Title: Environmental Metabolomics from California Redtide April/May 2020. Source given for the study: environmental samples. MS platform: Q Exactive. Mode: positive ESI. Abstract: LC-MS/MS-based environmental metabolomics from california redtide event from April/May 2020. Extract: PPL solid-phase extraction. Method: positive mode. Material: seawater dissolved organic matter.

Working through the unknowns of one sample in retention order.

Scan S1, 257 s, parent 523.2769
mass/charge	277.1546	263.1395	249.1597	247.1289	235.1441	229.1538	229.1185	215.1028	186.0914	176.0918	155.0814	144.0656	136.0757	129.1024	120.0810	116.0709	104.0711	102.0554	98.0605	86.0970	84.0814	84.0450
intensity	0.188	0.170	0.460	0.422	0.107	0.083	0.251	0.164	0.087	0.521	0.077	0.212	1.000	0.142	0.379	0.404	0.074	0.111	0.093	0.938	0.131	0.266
annotation	C15H21N2O3+	C14H19N2O3+	C14H21N2O2+	C10H19N2O5+	C13H19N2O2+	-	C10H17N2O4+	C9H15N2O4+	C12H12NO+	C7H14NO4+	C7H11N2O2+	C6H10NO3+	C8H10NO+	C6H13N2O+	C8H10N+	C5H10NO2+	C4H10NO2+	C4H8NO2+	C5H8NO+	C5H12N+	C5H10N+	C4H6NO+
Which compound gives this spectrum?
Tentative composition C25H39N4O8+. The call may need more than this one scan. Estimated probability 0.72.

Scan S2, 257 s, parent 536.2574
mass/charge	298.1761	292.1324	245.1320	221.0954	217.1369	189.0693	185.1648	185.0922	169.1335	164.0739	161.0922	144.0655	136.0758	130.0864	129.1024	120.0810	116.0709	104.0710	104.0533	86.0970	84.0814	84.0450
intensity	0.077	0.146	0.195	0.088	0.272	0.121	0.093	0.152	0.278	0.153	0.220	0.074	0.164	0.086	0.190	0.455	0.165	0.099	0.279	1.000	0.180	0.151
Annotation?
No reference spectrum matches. Ranked ion formulas (unconfirmed): C30H38N3O4S+, score 0.40. Fragments with one fitting formula: 169.1335 C9H17N2O+, 161.0922 C6H13N2O3+, 144.0655 C6H10NO3+, 136.0758 C8H10NO+, 130.0864 C6H12NO2+, 129.1024 C6H13N2O+, 120.0810 C8H10N+, 116.0709 C5H10NO2+, 104.0710 C4H10NO2+, 86.0970 C5H12N+, 84.0814 C5H10N+, 84.0450 C4H6NO+.

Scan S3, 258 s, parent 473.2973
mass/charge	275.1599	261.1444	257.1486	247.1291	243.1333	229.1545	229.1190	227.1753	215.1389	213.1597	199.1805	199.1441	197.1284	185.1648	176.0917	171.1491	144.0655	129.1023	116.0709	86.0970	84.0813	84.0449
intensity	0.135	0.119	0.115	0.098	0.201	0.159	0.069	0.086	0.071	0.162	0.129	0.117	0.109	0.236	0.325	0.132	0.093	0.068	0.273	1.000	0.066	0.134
annotation	C12H23N2O5+	C11H21N2O5+	-	C10H19N2O5+	C11H19N2O4+	C11H21N2O3+	C10H17N2O4+	C12H23N2O2+	C10H19N2O3+	C11H21N2O2+	C11H23N2O+	C10H19N2O2+	C10H17N2O2+	C10H21N2O+	C7H14NO4+	C9H19N2O+	C6H10NO3+	C6H13N2O+	C5H10NO2+	C5H12N+	C5H10N+	C4H6NO+
Best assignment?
Tentative composition C22H41N4O7+. Estimated probability 0.65.

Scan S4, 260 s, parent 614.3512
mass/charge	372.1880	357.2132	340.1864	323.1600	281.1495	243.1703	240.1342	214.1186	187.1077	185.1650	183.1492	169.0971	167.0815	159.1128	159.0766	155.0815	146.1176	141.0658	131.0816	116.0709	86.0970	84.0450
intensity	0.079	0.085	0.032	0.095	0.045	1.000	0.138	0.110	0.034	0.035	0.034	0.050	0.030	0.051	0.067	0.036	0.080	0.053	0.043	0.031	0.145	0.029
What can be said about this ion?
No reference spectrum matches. Formula: undetermined. Fragments with one fitting formula: 169.0971 C8H13N2O2+, 159.1128 C7H15N2O2+, 159.0766 C6H11N2O3+, 146.1176 C7H16NO2+, 141.0658 C6H9N2O2+, 86.0970 C5H12N+.

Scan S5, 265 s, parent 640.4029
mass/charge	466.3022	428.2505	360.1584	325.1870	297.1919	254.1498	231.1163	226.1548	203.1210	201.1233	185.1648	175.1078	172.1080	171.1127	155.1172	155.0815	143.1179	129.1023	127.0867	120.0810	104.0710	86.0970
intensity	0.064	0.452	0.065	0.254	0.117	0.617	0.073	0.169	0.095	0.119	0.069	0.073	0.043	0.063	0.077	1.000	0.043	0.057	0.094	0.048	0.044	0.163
annotation	C23H40N5O5+	C19H34N5O6+	-	-	-	C12H20N3O3+	C18H15+	C11H20N3O2+	-	C9H17N2O3+	C10H21N2O+	C7H15N2O3+	C7H14N3O2+	C8H15N2O2+	C8H15N2O+	C7H11N2O2+	C7H15N2O+	C6H13N2O+	C6H11N2O+	C8H10N+	C4H10NO2+	C5H12N+
Identity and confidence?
C30H54N7O8+; most likely C30H53N7O8 as [M+H]+. No structure assigned. Estimated probability 0.83.

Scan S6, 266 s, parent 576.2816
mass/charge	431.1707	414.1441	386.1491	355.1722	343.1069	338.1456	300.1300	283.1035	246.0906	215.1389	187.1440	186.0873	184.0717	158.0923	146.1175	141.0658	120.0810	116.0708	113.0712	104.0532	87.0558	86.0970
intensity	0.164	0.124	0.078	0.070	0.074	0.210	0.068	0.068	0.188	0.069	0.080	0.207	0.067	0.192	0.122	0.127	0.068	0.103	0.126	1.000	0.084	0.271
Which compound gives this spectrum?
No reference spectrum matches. Formula: undetermined. Fragments with one fitting formula: 158.0923 C6H12N3O2+, 146.1175 C7H16NO2+, 141.0658 C6H9N2O2+, 120.0810 C8H10N+, 116.0708 C5H10NO2+, 113.0712 C5H9N2O+, 87.0558 C3H7N2O+, 86.0970 C5H12N+.

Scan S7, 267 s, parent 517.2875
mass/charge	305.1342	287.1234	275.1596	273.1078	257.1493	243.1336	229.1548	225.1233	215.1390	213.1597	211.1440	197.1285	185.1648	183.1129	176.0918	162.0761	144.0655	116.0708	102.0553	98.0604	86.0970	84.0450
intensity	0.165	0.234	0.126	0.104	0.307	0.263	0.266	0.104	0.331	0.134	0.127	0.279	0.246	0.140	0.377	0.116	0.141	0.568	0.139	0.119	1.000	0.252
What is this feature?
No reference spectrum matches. Formula: undetermined. Fragments with one fitting formula: 162.0761 C6H12NO4+, 144.0655 C6H10NO3+, 116.0708 C5H10NO2+, 102.0553 C4H8NO2+, 98.0604 C5H8NO+, 86.0970 C5H12N+, 84.0450 C4H6NO+.

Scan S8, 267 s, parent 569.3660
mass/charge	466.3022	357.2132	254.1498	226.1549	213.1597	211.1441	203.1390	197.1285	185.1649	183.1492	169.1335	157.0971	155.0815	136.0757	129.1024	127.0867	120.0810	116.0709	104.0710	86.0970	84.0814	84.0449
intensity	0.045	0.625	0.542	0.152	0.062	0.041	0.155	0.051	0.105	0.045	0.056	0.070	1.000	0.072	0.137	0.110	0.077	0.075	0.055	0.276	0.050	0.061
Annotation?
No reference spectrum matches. Ranked ion formulas (unconfirmed): C27H49N6O7+, score 0.17. Fragments with one fitting formula: 169.1335 C9H17N2O+, 157.0971 C7H13N2O2+, 155.0815 C7H11N2O2+, 136.0757 C8H10NO+, 129.1024 C6H13N2O+, 127.0867 C6H11N2O+, 120.0810 C8H10N+, 116.0709 C5H10NO2+, 104.0710 C4H10NO2+, 86.0970 C5H12N+, 84.0814 C5H10N+, 84.0449 C4H6NO+.
